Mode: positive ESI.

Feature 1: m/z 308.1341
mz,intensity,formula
60.044,39,C2H6NO+
84.044,29,C4H6NO+
98.060,24,C5H8NO+
126.055,60,C6H8NO2+
134.039,100,
135.044,90,C8H7O2+
137.060,54,C8H9O2+
138.055,95,C7H8NO2+
152.071,33,C8H10NO2+
153.054,22,C8H9O3+
166.086,24,C9H12NO2+
168.065,36,C8H10NO3+
181.049,36,C9H9O4+
186.075,26,C8H12NO4+
195.065,39,C10H11O4+
196.060,38,C9H10NO4+
228.011,44,
240.086,27,C11H14NO5+ loss of CH8O3
248.128,22,
272.112,34,C12H18NO6+ loss of 2 H2O
290.122,46,C12H20NO7+ loss of H2O
308.130,78,
Result: Ion C12H22NO8+, likely [M+H]+ of C12H21NO8; structure open. Class: Organooxygen compounds. (p = 0.92). Retention time: 0.9 min.

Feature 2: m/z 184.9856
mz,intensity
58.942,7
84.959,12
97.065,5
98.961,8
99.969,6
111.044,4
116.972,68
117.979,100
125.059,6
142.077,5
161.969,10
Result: Likely inorganic or metal-containing ion. (p = 0.80). Retention time: 0.9 min.

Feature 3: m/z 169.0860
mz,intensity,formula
53.038,23,C4H5+
67.054,19,C5H7+
69.033,13,C4H5O+
81.033,46,C5H5O+ loss of C4H8O2
81.070,19,C6H9+ loss of C3H4O3
82.065,13,
83.049,16,C5H7O+ loss of C4H6O2
85.059,100,
95.049,28,C6H7O+ loss of C3H6O2
98.036,31,
109.028,38,C6H5O2+ loss of C3H8O
109.065,20,C7H9O+ loss of C2H4O2
109.076,24,
110.060,32,
110.084,20,
123.044,13,C7H7O2+ loss of C2H6O
123.080,15,C8H11O+ loss of CH2O2
127.086,36,
137.023,48,
139.058,14,
141.054,27,C7H9O3+ loss of C2H4
151.086,16,
Result: Ion C9H13O3+, likely [M+H]+ of C9H12O3; structure open. (p = 0.78). Retention time: 1.0 min.

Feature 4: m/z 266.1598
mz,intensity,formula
57.033,13,C3H5O+
58.065,2,C3H8N+
60.044,4,C2H6NO+
60.081,3,C3H10N+
69.033,2,C4H5O+
73.028,15,C3H5O2+
75.044,4,C3H7O2+
84.044,4,C4H6NO+
84.081,3,C5H10N+
96.044,4,C5H6NO+
101.059,2,C5H9O2+
103.039,19,C4H7O3+
104.034,3,C3H6NO3+
104.107,4,C5H14NO+
126.055,6,C6H8NO2+
144.065,3,C6H10NO3+
162.076,3,C6H12NO4+
234.097,4,
248.091,3,
248.113,3,
248.127,4,
266.160,100,precursor
Result: Ion formula probably C11H24NO6+. (p = 0.80). Retention time: 1.0 min.
Ranked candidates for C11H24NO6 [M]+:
C[N+](C)(C)CCOC1OC(CO)C(O)C(O)C1O: 0.27
C[N+](C)(C)CCOCC1OC(O)C(O)C(O)C1O: 0.04
other: 0.69

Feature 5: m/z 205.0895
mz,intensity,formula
55.018,42,C3H3O+
55.054,4,C4H7+
67.054,5,C5H7+
75.044,14,C3H7O2+
83.049,60,C5H7O+
84.044,5,
85.064,5,C5H9O+
87.044,39,C4H7O2+
111.044,77,C6H7O2+ loss of C3H10OS
113.059,30,C6H9O2+ loss of C3H8OS
115.039,100,C5H7O3+ loss of C4H10S
115.075,14,C6H11O2+ loss of C3H6OS
127.058,5,C7H11S+ loss of C2H6O3
139.058,4,C8H11S+ loss of CH6O3
143.070,35,C7H11O3+ loss of C2H6S
205.089,48,precursor
Result: Ion formula probably C9H17O3S+. (p = 0.60). Retention time: 1.1 min.
Ranked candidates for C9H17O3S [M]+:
COC(=O)CCC(=O)CC[S+](C)C (in silico): 0.14
other: 0.86

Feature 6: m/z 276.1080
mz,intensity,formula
74.060,13,C3H8NO+
83.049,13,C5H7O+
84.044,16,C4H6NO+
98.060,22,C5H8NO+
102.055,21,C4H8NO2+
110.060,29,C6H8NO+
111.044,15,C6H7O2+
112.075,15,C6H10NO+
127.032,100,
138.055,31,C7H8NO2+
140.070,29,C7H10NO2+
152.071,24,C8H10NO2+
158.081,18,C7H12NO3+
168.065,36,C8H10NO3+
212.092,17,C10H14NO4+ loss of CH2O2 + H2O
228.086,75,C10H14NO5+ loss of CH4O2
230.117,14,
258.097,26,C11H16NO6+ loss of H2O
258.113,14,
258.133,25,
258.148,13,
276.108,55,precursor
Result: Ion formula C11H18NO7+; adduct and structure open. (p = 1.00). Retention time: 1.2 min.

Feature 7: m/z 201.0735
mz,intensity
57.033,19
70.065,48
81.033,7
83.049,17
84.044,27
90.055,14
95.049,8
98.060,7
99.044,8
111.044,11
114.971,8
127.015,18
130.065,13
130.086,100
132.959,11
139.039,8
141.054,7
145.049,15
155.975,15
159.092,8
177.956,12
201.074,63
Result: By mass alone: 145.049 C6H9O4+, 98.060 C5H8NO+, 90.055 C3H8NO2+, 84.044 C4H6NO+, 70.065 C4H8N+, 57.033 C3H5O+. Commonly read as 84.044 (glutamate or glutamine fragment), 70.065 (proline immonium), though other structures fit. Retention time: 1.4 min.

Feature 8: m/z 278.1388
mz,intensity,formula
58.065,4,C3H8N+
83.049,1,C5H7O+
84.044,2,C4H6NO+
85.028,1,C4H5O2+
97.028,1,C5H5O2+
99.044,2,C5H7O2+
111.044,2,C6H7O2+
136.061,13,
202.122,5,C13H16NO+ loss of C2H4O3
204.101,1,C12H14NO2+ loss of C3H6O2
218.117,2,C13H16NO2+ loss of C2H4O2
228.122,1,C11H18NO4+ loss of C4H2
232.096,3,C13H14NO3+ loss of C2H6O
232.132,3,C14H18NO2+ loss of CH2O2
234.148,3,C14H20NO2+ loss of CO2
246.112,4,C14H16NO3+ loss of CH4O
246.133,3,
250.106,2,C13H16NO4+ loss of C2H4
260.091,2,
260.127,5,C15H18NO3+ loss of H2O
260.164,2,
278.138,100,precursor
Result: Ion formula C15H20NO4+; adduct and structure open. (p = 0.99). Retention time: 1.6 min.

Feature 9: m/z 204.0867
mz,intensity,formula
56.049,5,C3H6N+
60.044,8,C2H6NO+
69.033,9,C4H5O+
83.049,14,C5H7O+
84.044,100,C4H6NO+
87.044,7,C4H7O2+
96.044,19,C5H6NO+
97.028,10,C5H5O2+
98.060,20,C5H8NO+
102.055,10,C4H8NO2+
111.044,14,C6H7O2+ loss of C2H7NO3
126.055,69,C6H8NO2+ loss of C2H6O3
138.055,65,C7H8NO2+ loss of CH6O3
140.070,8,C7H10NO2+ loss of CH2O2 + H2O
144.065,58,C6H10NO3+ loss of C2H4O2
158.096,8,
168.065,11,C8H10NO3+ loss of 2 H2O
176.107,6,
186.076,8,C8H12NO4+ loss of H2O
186.091,5,
186.128,8,
204.086,10,precursor
Result: [M+H-H2O]+ of C8H15NO6; probably N-acetylglucosamine, CC(=O)NC1C(O)OC(CO)C(O)C1O or a near isomer. Class: Organooxygen compounds. (p = 0.75). Retention time: 1.8 min.
Ranked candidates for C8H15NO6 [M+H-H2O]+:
N-acetylglucosamine, CC(=O)NC1C(O)OC(CO)C(O)C1O: 0.44
N-Acetyl-D-Mannosamine, CC(=O)NC(C=O)C(O)C(O)C(O)CO: 0.05
other: 0.51

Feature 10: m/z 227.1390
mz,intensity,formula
65.038,20,C5H5+
70.065,100,C4H8N+
82.065,10,C5H8N+
84.044,24,C4H6NO+
84.080,13,C5H10N+
93.069,8,C7H9+
95.049,8,C6H7O+
101.015,37,
110.059,22,C6H8NO+
111.043,12,C6H7O2+
116.070,25,C5H10NO2+
121.064,8,C8H9O+
130.086,41,C6H12NO2+ loss of C5H7NO
139.038,8,C7H7O3+ loss of C4H12N2
150.091,9,C9H12NO+ loss of C2H7NO2
167.069,9,C9H11O3+ loss of C2H8N2
167.081,12,C8H11N2O2+ loss of C3H8O
181.096,11,C9H13N2O2+ loss of C2H6O
185.091,9,C8H13N2O3+ loss of C3H6
209.091,16,
209.127,16,C11H17N2O2+ loss of H2O
227.138,97,precursor
Result: Ion C11H19N2O3+, likely [M+H]+ of C11H18N2O3; structure open. Class: Carboxylic acids and derivatives. (p = 0.89). Retention time: 1.9 min.

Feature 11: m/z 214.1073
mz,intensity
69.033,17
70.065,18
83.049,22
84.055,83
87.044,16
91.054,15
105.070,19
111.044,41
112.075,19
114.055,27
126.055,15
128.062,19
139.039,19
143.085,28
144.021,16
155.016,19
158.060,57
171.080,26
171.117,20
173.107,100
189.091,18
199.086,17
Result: Ion formula C10H16NO4+; adduct and structure open. This scan alone may not settle the call. Retention time: 1.9 min.

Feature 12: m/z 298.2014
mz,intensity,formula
70.065,29,C4H8N+
111.044,6,C6H7O2+
126.055,13,C6H8NO2+
127.039,7,C6H7O3+
128.070,11,C6H10NO2+
130.086,10,C6H12NO2+
141.102,15,
168.101,13,C9H14NO2+
169.097,12,
178.086,7,
186.112,22,C9H16NO3+
220.096,6,
227.138,10,
234.112,6,
238.143,8,C13H20NO3+ loss of C3H8O
252.122,11,
262.107,7,
280.080,10,
280.117,19,
280.154,17,
280.190,24,C16H26NO3+ loss of H2O
298.201,100,precursor
Result: Ion C16H28NO4+, likely [M+H]+ of C16H27NO4; structure open. (p = 0.74). Retention time: 2.1 min.

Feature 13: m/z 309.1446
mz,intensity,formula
91.054,20,C7H7+
105.070,8,C8H9+
110.060,7,C6H8NO+
119.085,28,C9H11+
121.101,21,C9H13+
131.086,100,C10H11+
133.101,9,C10H13+
136.076,7,C8H10NO+
141.113,11,
145.101,11,C11H13+
149.096,40,C10H13O+
177.091,16,C11H13O2+
195.102,16,C11H15O3+
251.104,9,
265.119,16,
267.135,13,
267.157,9,
279.098,11,
293.114,36,
293.151,29,
294.098,12,
294.135,9,
Result: Ion formula probably C15H21N2O5+. (p = 0.52). Retention time: 2.2 min.

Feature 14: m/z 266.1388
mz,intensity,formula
84.044,6,C4H6NO+
91.054,6,C7H7+
111.044,13,C6H7O2+
124.075,13,C7H10NO+
127.038,16,C6H7O3+
150.091,6,C9H12NO+
176.106,6,C11H14NO+ loss of C3H6O3
188.070,7,C11H10NO2+ loss of C3H10O2
192.137,6,C12H18NO+ loss of C2H2O3
202.086,5,C12H12NO2+ loss of C2H8O2
206.081,4,C11H12NO3+ loss of C3H8O
206.117,7,C12H16NO2+ loss of C2H4O2
207.112,11,
220.096,11,C12H14NO3+ loss of C2H6O
220.132,7,C13H18NO2+ loss of CH2O2
234.111,7,C13H16NO3+ loss of CH4O
248.091,17,
248.111,6,
248.127,16,C14H18NO3+ loss of H2O
248.164,9,
249.123,5,
266.138,100,precursor
Result: Ion formula C14H20NO4+; adduct and structure open. (p = 0.97). Retention time: 2.2 min.

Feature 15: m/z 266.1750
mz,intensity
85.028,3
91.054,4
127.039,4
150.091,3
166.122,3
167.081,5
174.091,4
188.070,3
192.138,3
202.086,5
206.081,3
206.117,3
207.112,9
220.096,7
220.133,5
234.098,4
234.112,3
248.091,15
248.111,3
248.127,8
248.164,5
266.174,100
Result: Ion formula probably C15H24NO3+. This scan alone may not settle the call. Retention time: 2.3 min.

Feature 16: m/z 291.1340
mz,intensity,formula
131.085,7,C10H11+
159.081,7,C11H11O+
203.118,15,C12H15N2O+ loss of C3H4O3
205.097,15,C11H13N2O2+ loss of C4H6O2
217.142,11,
219.113,11,C12H15N2O2+ loss of C3H4O2
229.098,7,C13H13N2O2+ loss of C2H6O2
231.149,12,
233.092,10,C12H13N2O3+ loss of C3H6O
233.128,11,C13H17N2O2+ loss of C2H2O2
247.108,19,C13H15N2O3+ loss of C2H4O
247.144,18,C14H19N2O2+ loss of CO2
248.092,8,C13H14NO4+ loss of C2H5N
248.128,9,C14H18NO3+ loss of HNCO
249.123,7,C13H17N2O3+ loss of C2H2O
257.128,14,
261.087,8,C13H13N2O4+ loss of C2H6
261.124,12,C14H17N2O3+ loss of CH2O
275.030,9,
275.103,38,C14H15N2O4+ loss of CH4
275.139,100,
276.123,7,
Result: Ion formula C15H19N2O4+; adduct and structure open. This scan alone may not settle the call. (p = 0.97). Retention time: 2.3 min.

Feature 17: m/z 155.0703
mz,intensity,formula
55.018,6,C3H3O+
55.054,19,C4H7+
67.054,8,C5H7+ loss of C3H4O3
71.049,5,C4H7O+ loss of C4H4O2
72.937,7,
73.076,100,
79.054,9,C6H7+ loss of C2H4O3
81.070,42,C6H9+ loss of C2H2O3
83.049,6,C5H7O+ loss of C3H4O2
83.085,12,C6H11+ loss of C2O3
85.065,22,C5H9O+ loss of C3H2O2
95.013,11,C5H3O2+ loss of C3H8O
95.049,39,C6H7O+ loss of C2H4O2
109.065,38,C7H9O+ loss of CH2O2
113.964,4,
123.008,5,
127.075,59,C7H11O2+ loss of CO
155.070,21,precursor
Result: Ion formula C8H11O3+; adduct and structure open. (p = 1.00). Retention time: 2.5 min.

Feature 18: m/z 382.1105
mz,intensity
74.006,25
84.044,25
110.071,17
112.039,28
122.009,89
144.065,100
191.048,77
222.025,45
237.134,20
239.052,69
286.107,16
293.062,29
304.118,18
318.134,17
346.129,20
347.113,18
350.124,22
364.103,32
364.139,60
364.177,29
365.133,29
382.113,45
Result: By mass alone: 144.065 C6H10NO3+, 112.039 C5H6NO2+, 110.071 C5H8N3+, 84.044 C4H6NO+. Commonly read as 110.071 (histidine immonium), 84.044 (glutamate or glutamine fragment), though other structures fit. Formula candidates: C13H24N3O6S2+ (57% of fragment height). Retention time: 2.9 min.

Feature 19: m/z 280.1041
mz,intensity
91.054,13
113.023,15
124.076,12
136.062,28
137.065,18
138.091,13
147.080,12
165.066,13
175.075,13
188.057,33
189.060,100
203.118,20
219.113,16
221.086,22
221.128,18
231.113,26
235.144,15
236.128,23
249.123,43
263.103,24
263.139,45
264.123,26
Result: Ion formula C11H14N5O4+; adduct and structure open. This scan alone may not settle the call. Retention time: 3.0 min.

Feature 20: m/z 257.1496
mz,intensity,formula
69.033,10,C4H5O+
83.049,9,C5H7O+
95.049,11,C6H7O+
98.060,100,C5H8NO+
99.091,11,C5H11N2+
109.065,9,C7H9O+
111.044,10,C6H7O2+
137.059,10,C8H9O2+
143.085,9,C11H11+
155.085,11,
157.101,9,
169.101,11,
179.070,12,C10H11O3+ loss of C2H10N2O
183.080,12,
183.116,13,
197.095,14,
197.128,58,C10H17N2O2+ loss of C2H4O2
211.075,16,
211.111,21,
229.085,15,
229.122,10,
257.150,71,precursor
Result: Ion formula probably C12H21N2O4+. Another ion of the same compound would help confirm this. (p = 0.79). Retention time: 3.1 min.

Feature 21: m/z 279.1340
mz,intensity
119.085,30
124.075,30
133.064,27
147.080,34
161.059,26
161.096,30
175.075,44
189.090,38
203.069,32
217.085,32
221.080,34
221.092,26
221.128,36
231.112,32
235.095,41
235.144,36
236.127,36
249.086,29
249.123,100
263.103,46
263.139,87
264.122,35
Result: Reads as calcium adduct ion (CaC8H23N4O4+). (p = 0.58). Retention time: 3.2 min.

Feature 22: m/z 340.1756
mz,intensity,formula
88.039,16,C3H6NO2+
96.080,20,C6H10N+
114.091,29,C6H12NO+
209.164,24,
220.096,9,C12H14NO3+
227.175,14,
228.159,10,C12H22NO3+
248.128,10,C14H18NO3+ loss of C3H8O3
262.107,16,C14H16NO4+ loss of C3H10O2
266.138,9,C14H20NO4+ loss of C3H6O2
276.122,12,C15H18NO4+ loss of C2H8O2
280.117,15,C14H18NO5+ loss of C3H8O
294.170,9,C16H24NO4+ loss of CH2O2
304.117,9,
305.102,9,
308.112,29,
322.091,11,
322.128,34,
322.164,13,C17H24NO5+ loss of H2O
322.200,12,
322.248,42,
340.175,100,precursor
Result: Ion formula probably C17H26NO6+. (p = 0.51). Retention time: 3.4 min.

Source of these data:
Acquired on: Orbitrap Fusion Lumos
Method: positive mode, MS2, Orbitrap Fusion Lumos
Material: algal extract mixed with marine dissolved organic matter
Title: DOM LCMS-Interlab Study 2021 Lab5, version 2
